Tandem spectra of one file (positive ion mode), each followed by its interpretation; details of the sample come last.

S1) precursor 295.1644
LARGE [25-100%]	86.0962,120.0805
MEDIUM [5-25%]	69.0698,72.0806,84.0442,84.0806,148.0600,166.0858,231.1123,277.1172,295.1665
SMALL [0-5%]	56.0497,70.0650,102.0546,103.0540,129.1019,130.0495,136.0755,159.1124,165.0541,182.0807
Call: Likely H-Tyr-Leu-OH, CC(C)CC(NC(=O)C(N)Cc1ccc(O)cc1)C(=O)O or a close isomer (C15H22N2O4, [M+H]+). (p = 0.73). Observed at 60 s.
Peak formulas, by exact mass: 69.0698 = C5H9+ | 70.0650 = C4H8N+ | 72.0806 = C4H10N+ | 84.0442 = C4H6NO+ | 84.0806 = C5H10N+ | 86.0962 = C5H12N+ | 120.0805 = C8H10N+ | 148.0600 = C5H10NO4+ | 166.0858 = C9H12NO2+ | 182.0807 = C9H12NO3+ | 231.1123 = C13H15N2O2+ (loss of C2H8O2) | 295.1665 = C15H23N2O4+ (precursor)

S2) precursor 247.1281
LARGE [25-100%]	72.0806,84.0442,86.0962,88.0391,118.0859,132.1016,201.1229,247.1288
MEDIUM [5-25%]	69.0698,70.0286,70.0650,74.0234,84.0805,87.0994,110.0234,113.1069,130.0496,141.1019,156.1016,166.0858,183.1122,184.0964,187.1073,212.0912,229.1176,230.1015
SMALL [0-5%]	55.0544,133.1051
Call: Likely formula C10H18N2O5 ([M+H]+, ion C10H19N2O5+). (p = 0.99). Observed at 66 s.
Possible structures for C10H18N2O5 [M+H]+ (probability): Asp-Ile, CCC(C)C(NC(=O)C(N)CC(=O)O)C(=O)O, p=30% | aspartylleucine, CC(C)CC(NC(=O)C(N)CC(=O)O)C(=O)O, p=18% | something else, p=52%
Peak formulas, by exact mass: 69.0698 = C5H9+ | 70.0286 = C3H4NO+ | 70.0650 = C4H8N+ | 72.0806 = C4H10N+ | 74.0234 = C2H4NO2+ | 84.0442 = C4H6NO+ | 84.0805 = C5H10N+ | 86.0962 = C5H12N+ | 88.0391 = C3H6NO2+ | 110.0234 = C5H4NO2+ | 113.1069 = C6H13N2+ | 118.0859 = C5H12NO2+ | 130.0496 = C5H8NO3+ | 132.1016 = C6H14NO2+ | 141.1019 = C7H13N2O+ | 156.1016 = C8H14NO2+ (loss of C2H5NO3) | 166.0858 = C9H12NO2+ (loss of CH7NO3) | 183.1122 = C9H15N2O2+ (loss of CH2O2 + H2O) | 184.0964 = C9H14NO3+ (loss of CH5NO2) | 187.1073 = C8H15N2O3+ (loss of C2H4O2) | 201.1229 = C9H17N2O3+ (loss of CH2O2) | 212.0912 = C10H14NO4+ (loss of H2O + NH3) | 229.1176 = C10H17N2O4+ (loss of H2O) | 230.1015 = C10H16NO5+ (loss of NH3) | 247.1288 = C10H19N2O5+ (precursor)

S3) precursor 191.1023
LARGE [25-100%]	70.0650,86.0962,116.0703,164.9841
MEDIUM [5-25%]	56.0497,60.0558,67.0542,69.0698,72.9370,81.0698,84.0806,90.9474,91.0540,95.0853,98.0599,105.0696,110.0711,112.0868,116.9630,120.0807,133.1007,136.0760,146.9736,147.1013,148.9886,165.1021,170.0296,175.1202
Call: The ion is C7H15N2O4+. A better scan would help confirm this. Observed at 65 s.

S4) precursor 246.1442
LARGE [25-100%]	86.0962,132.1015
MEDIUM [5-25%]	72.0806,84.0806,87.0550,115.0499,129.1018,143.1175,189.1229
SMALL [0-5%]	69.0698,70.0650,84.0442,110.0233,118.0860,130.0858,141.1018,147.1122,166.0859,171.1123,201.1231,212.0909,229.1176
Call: [M+H]+ of C10H19N3O4; a weak lead is Gly-Gly-Leu, CC(C)CC(NC(=O)CNC(=O)CN)C(=O)O or something close to it. (p = 0.60). Observed at 66 s.
Possible structures for C10H19N3O4 [M+H]+ (probability): Gly-Gly-Leu, CC(C)CC(NC(=O)CNC(=O)CN)C(=O)O, p=60% | Gly-Gly-Ile, CCC(C)C(NC(=O)CNC(=O)CN)C(=O)O, p=4% | something else, p=36%
Peak formulas, by exact mass: 72.0806 = C4H10N+ | 84.0806 = C5H10N+ | 86.0962 = C5H12N+ | 87.0550 = C3H7N2O+ | 115.0499 = C4H7N2O2+ | 129.1018 = C6H13N2O+ | 132.1015 = C6H14NO2+ | 143.1175 = C7H15N2O+ | 189.1229 = C8H17N2O3+ (loss of C2H3NO)

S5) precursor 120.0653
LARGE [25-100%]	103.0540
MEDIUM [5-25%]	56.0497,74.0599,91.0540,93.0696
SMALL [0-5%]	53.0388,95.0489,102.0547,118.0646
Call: Likely formula C4H9NO3 ([M+H]+, ion C4H10NO3+). Observed at 77 s.

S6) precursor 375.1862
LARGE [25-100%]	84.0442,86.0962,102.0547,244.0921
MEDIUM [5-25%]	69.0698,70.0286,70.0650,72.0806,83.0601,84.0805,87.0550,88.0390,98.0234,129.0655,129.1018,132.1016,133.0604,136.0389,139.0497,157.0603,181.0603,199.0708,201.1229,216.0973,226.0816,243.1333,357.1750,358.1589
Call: [M+H]+ of C15H26N4O7; a weak lead is Asn-Glu-Ile, CCC(C)C(NC(=O)C(CCC(=O)O)NC(=O)C(N)CC(N)=O)C(=O)O or something close to it. Likely class: Polypeptides. (p = 0.52). Observed at 68 s.
Possible structures for C15H26N4O7 [M+H]+ (probability): Asn-Glu-Ile, CCC(C)C(NC(=O)C(CCC(=O)O)NC(=O)C(N)CC(N)=O)C(=O)O, p=34% | Asn-Glu-Leu, CC(C)CC(NC(=O)C(CCC(=O)O)NC(=O)C(N)CC(N)=O)C(=O)O, p=3% | something else, p=63%
Peak formulas, by exact mass: 69.0698 = C5H9+ | 70.0286 = C3H4NO+ | 70.0650 = C4H8N+ | 72.0806 = C4H10N+ | 83.0601 = C4H7N2+ | 84.0442 = C4H6NO+ | 84.0805 = C5H10N+ | 86.0962 = C5H12N+ | 87.0550 = C3H7N2O+ | 88.0390 = C3H6NO2+ | 98.0234 = C4H4NO2+ | 102.0547 = C4H8NO2+ | 129.0655 = C5H9N2O2+ | 129.1018 = C6H13N2O+ | 132.1016 = C6H14NO2+ | 133.0604 = C4H9N2O3+ | 136.0389 = C7H6NO2+ | 139.0497 = C6H7N2O2+ | 157.0603 = C6H9N2O3+ | 181.0603 = C8H9N2O3+ | 199.0708 = C8H11N2O4+ | 201.1229 = C9H17N2O3+ | 216.0973 = C8H14N3O4+ | 226.0816 = C9H12N3O4+ | 243.1333 = C11H19N2O4+ | 244.0921 = C9H14N3O5+ | 357.1750 = C15H25N4O6+ (loss of H2O) | 358.1589 = C15H24N3O7+ (loss of NH3)

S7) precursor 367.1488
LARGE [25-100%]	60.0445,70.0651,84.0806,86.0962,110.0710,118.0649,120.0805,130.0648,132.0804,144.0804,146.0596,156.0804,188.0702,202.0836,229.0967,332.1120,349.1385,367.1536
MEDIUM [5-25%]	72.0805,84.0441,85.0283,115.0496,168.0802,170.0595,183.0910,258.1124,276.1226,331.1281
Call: [M+H]+ of C17H22N2O7; best candidate, uncertain: 1-beta-D-Glucopyranosyl-L-tryptophan, NC(Cc1cn(C2OC(CO)C(O)C(O)C2O)c2ccccc12)C(=O)O. (p = 0.65). Observed at 72 s.
Possible structures for C17H22N2O7 [M+H]+ (probability): 1-beta-D-Glucopyranosyl-L-tryptophan, NC(Cc1cn(C2OC(CO)C(O)C(O)C2O)c2ccccc12)C(=O)O, p=65% | Tryptophan 2-C-mannoside, NC(Cc1c(C2OC(CO)C(O)C(O)C2O)[nH]c2ccccc12)C(=O)O, p=9% | something else, p=26%
Peak formulas, by exact mass: 60.0445 = C2H6NO+ | 70.0651 = C4H8N+ | 72.0805 = C4H10N+ | 84.0441 = C4H6NO+ | 84.0806 = C5H10N+ | 85.0283 = C4H5O2+ | 86.0962 = C5H12N+ | 115.0496 = C4H7N2O2+ | 118.0649 = C8H8N+ | 120.0805 = C8H10N+ | 130.0648 = C9H8N+ | 132.0804 = C9H10N+ | 144.0804 = C10H10N+ | 146.0596 = C9H8NO+ | 156.0804 = C11H10N+ | 168.0802 = C12H10N+ | 170.0595 = C11H8NO+ | 183.0910 = C12H11N2+ | 188.0702 = C11H10NO2+ | 229.0967 = C13H13N2O2+ | 258.1124 = C15H16NO3+ | 276.1226 = C15H18NO4+ (loss of C2H5NO3) | 331.1281 = C17H19N2O5+ (loss of 2 H2O) | 332.1120 = C17H18NO6+ (loss of H2O + NH3) | 349.1385 = C17H21N2O6+ (loss of H2O)

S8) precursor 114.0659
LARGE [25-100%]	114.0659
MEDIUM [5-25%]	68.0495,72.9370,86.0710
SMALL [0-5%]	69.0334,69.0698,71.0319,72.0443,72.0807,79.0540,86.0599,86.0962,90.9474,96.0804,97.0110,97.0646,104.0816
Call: The ion is C4H8N3O+. Observed at 62 s.

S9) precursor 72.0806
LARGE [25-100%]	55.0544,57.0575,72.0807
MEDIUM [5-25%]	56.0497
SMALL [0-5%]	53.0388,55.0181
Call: The ion is C4H10N+. (p = 1.00). Observed at 64 s.
Peak formulas, by exact mass: 55.0544 = C4H7+ (loss of NH3) | 56.0497 = C3H6N+ (loss of CH4) | 72.0807 = C4H10N+ (precursor)

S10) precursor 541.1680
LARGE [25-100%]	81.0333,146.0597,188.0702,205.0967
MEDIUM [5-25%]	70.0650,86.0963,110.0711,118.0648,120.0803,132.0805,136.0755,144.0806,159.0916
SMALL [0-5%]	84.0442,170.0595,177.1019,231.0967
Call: Small ions: 159.0916 C10H11N2+, 144.0806 C10H10N+, 136.0755 C8H10NO+, 132.0805 C9H10N+, 120.0803 C8H10N+, 118.0648 C8H8N+, 110.0711 C5H8N3+, 86.0963 C5H12N+, 81.0333 C5H5O+, 70.0650 C4H8N+. Formula candidates: C27H26N4NaO7+ 0.09. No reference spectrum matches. Observed at 67 s.

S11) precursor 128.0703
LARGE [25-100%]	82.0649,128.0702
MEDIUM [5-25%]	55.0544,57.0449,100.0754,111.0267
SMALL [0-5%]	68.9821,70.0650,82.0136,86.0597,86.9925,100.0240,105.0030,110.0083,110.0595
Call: Likely formula C6H9NO2 ([M+H]+, ion C6H10NO2+). (p = 0.85). Observed at 64 s.
Possible structures for C6H9NO2 [M+H]+ (probability): 2,3,4,5-tetrahydropyridine-2-carboxylic acid, O=C(O)C1CCCC=N1, p=15% | something else, p=85%
Peak formulas, by exact mass: 55.0544 = C4H7+ (loss of C2H3NO2) | 82.0649 = C5H8N+ (loss of CH2O2) | 100.0754 = C5H10NO+ (loss of CO) | 128.0702 = C6H10NO2+ (precursor)

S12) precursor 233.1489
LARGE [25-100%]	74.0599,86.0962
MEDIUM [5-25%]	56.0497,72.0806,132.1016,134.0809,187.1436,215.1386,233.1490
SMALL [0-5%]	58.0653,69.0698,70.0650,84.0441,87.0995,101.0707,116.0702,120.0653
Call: Likely formula C10H20N2O4 ([M+H]+, ion C10H21N2O4+). Likely class: Carboxylic acids and derivatives. (p = 0.98). Observed at 65 s.
Possible structures for C10H20N2O4 [M+H]+ (probability): Threonylleucine, CC(C)CC(NC(=O)C(N)C(C)O)C(=O)O, p=30% | Thr-Ile, CCC(C)C(NC(=O)C(N)C(C)O)C(=O)O, p=10% | something else, p=60%
Peak formulas, by exact mass: 56.0497 = C3H6N+ | 72.0806 = C4H10N+ | 74.0599 = C3H8NO+ | 86.0962 = C5H12N+ | 132.1016 = C6H14NO2+ | 134.0809 = C5H12NO3+ (loss of C5H9NO) | 187.1436 = C9H19N2O2+ (loss of CH2O2) | 215.1386 = C10H19N2O3+ (loss of H2O) | 233.1490 = C10H21N2O4+ (precursor)

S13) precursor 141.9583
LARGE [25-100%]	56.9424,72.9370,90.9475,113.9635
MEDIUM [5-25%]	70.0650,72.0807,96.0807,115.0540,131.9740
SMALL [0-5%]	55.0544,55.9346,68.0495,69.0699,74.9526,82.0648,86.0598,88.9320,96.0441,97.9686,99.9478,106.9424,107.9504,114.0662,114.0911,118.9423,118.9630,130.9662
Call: Likely inorganic or metal-containing ion. (p = 0.80). Observed at 75 s.

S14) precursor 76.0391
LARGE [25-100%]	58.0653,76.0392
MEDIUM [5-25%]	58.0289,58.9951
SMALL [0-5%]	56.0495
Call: Likely formula C2H5NO2 ([M+H]+, ion C2H6NO2+). Observed at 67 s.

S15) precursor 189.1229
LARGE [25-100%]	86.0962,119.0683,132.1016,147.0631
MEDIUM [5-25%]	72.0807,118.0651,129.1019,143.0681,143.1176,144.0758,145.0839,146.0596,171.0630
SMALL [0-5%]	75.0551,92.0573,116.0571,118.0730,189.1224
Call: The ion is C8H17N2O3+. Some main peaks are unassigned, so the spectrum may be mixed. Observed at 63 s.

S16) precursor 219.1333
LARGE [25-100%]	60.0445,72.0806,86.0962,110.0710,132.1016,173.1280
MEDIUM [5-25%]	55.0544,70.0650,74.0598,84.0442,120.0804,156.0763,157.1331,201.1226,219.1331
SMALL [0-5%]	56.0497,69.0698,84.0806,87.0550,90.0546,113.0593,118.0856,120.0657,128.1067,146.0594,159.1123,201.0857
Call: Likely formula C9H18N2O4 ([M+H]+, ion C9H19N2O4+). Likely class: Carboxylic acids and derivatives. (p = 0.99). Observed at 68 s.
Possible structures for C9H18N2O4 [M+H]+ (probability): Serylleucine, CC(C)CC(NC(=O)C(N)CO)C(=O)O, p=30% | Ser-Ile, CCC(C)C(NC(=O)C(N)CO)C(=O)O, p=13% | something else, p=57%
Peak formulas, by exact mass: 55.0544 = C4H7+ | 56.0497 = C3H6N+ | 60.0445 = C2H6NO+ | 70.0650 = C4H8N+ | 72.0806 = C4H10N+ | 74.0598 = C3H8NO+ | 84.0442 = C4H6NO+ | 86.0962 = C5H12N+ | 87.0550 = C3H7N2O+ | 120.0657 = C4H10NO3+ (loss of C5H9NO) | 120.0804 = C8H10N+ (loss of CH9NO4) | 132.1016 = C6H14NO2+ (loss of C3H5NO2) | 157.1331 = C8H17N2O+ (loss of CH2O3) | 159.1123 = C7H15N2O2+ (loss of C2H4O2) | 173.1280 = C8H17N2O2+ (loss of CH2O2) | 201.1226 = C9H17N2O3+ (loss of H2O) | 219.1331 = C9H19N2O4+ (precursor)

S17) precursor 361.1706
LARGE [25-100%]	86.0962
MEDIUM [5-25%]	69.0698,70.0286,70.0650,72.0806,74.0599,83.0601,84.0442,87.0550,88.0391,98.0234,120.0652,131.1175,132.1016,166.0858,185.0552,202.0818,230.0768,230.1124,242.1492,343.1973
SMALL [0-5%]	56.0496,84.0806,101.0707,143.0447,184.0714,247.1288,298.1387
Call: [M+H]+ of C14H24N4O7; a weak lead is Asn-Asp-Ile, CCC(C)C(NC(=O)C(CC(=O)O)NC(=O)C(N)CC(N)=O)C(=O)O or something close to it. (p = 0.51). Observed at 61 s.
Possible structures for C14H24N4O7 [M+H]+ (probability): Asn-Asp-Ile, CCC(C)C(NC(=O)C(CC(=O)O)NC(=O)C(N)CC(N)=O)C(=O)O, p=26% | Asn-Asp-Leu, CC(C)CC(NC(=O)C(CC(=O)O)NC(=O)C(N)CC(N)=O)C(=O)O, p=5% | something else, p=69%
Peak formulas, by exact mass: 69.0698 = C5H9+ | 70.0286 = C3H4NO+ | 70.0650 = C4H8N+ | 72.0806 = C4H10N+ | 74.0599 = C3H8NO+ | 83.0601 = C4H7N2+ | 84.0442 = C4H6NO+ | 86.0962 = C5H12N+ | 87.0550 = C3H7N2O+ | 88.0391 = C3H6NO2+ | 98.0234 = C4H4NO2+ | 120.0652 = C4H10NO3+ | 131.1175 = C6H15N2O+ | 132.1016 = C6H14NO2+ | 143.0447 = C5H7N2O3+ | 166.0858 = C9H12NO2+ | 184.0714 = C7H10N3O3+ | 185.0552 = C7H9N2O4+ | 202.0818 = C7H12N3O4+ | 230.0768 = C8H12N3O5+ | 230.1124 = C9H16N3O4+ | 242.1492 = C11H20N3O3+ | 247.1288 = C10H19N2O5+ | 298.1387 = C13H20N3O5+ (loss of CH5NO2)

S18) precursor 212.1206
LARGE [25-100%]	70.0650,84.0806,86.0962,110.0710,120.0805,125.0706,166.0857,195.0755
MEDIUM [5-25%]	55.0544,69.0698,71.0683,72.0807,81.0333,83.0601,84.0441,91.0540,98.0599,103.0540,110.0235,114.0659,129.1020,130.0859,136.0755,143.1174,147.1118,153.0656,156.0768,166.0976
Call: Small ions: 120.0805 C8H10N+, 110.0710 C5H8N3+, 91.0540 C7H7+, 86.0962 C5H12N+, 84.0806 C5H10N+, 83.0601 C4H7N2+, 72.0807 C4H10N+, 70.0650 C4H8N+, 69.0698 C5H9+, 55.0544 C4H7+. Formula: undetermined. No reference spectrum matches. Observed at 69 s.

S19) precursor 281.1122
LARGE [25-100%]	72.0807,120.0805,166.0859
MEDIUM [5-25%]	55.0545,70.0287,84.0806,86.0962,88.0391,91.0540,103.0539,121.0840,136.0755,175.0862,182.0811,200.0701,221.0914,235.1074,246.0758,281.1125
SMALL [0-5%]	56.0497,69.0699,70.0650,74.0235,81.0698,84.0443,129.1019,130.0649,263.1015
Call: Likely Asp-Phe, NC(CC(=O)O)C(=O)NC(Cc1ccccc1)C(=O)O or a close isomer (C13H16N2O5, [M+H]+). (p = 0.88). Observed at 73 s.
Possible structures for C13H16N2O5 [M+H]+ (probability): Asp-Phe, NC(CC(=O)O)C(=O)NC(Cc1ccccc1)C(=O)O, p=88% | something else, p=12%
Peak formulas, by exact mass: 55.0545 = C4H7+ | 56.0497 = C3H6N+ | 69.0699 = C5H9+ | 70.0287 = C3H4NO+ | 70.0650 = C4H8N+ | 72.0807 = C4H10N+ | 81.0698 = C6H9+ | 84.0443 = C4H6NO+ | 84.0806 = C5H10N+ | 86.0962 = C5H12N+ | 88.0391 = C3H6NO2+ | 91.0540 = C7H7+ | 103.0539 = C8H7+ | 120.0805 = C8H10N+ | 129.1019 = C6H13N2O+ | 130.0649 = C9H8N+ | 136.0755 = C8H10NO+ | 166.0859 = C9H12NO2+ | 175.0862 = C10H11N2O+ | 182.0811 = C9H12NO3+ (loss of C4H5NO2) | 200.0701 = C12H10NO2+ (loss of CH7NO3) | 221.0914 = C11H13N2O3+ (loss of C2H4O2) | 235.1074 = C12H15N2O3+ (loss of CH2O2) | 246.0758 = C13H12NO4+ (loss of H2O + NH3) | 281.1125 = C13H17N2O5+ (precursor)

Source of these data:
Species: Mus musculus
Acquired on: Q Exactive
Sample: treatment: Trypanosoma cruzi infection; method: C8 reverse phase, positive mode, Q Exactive ddMS2; time: 12 days post infection; material: small intestine contents
Study: Mice GIMap Small-Intestine Positive
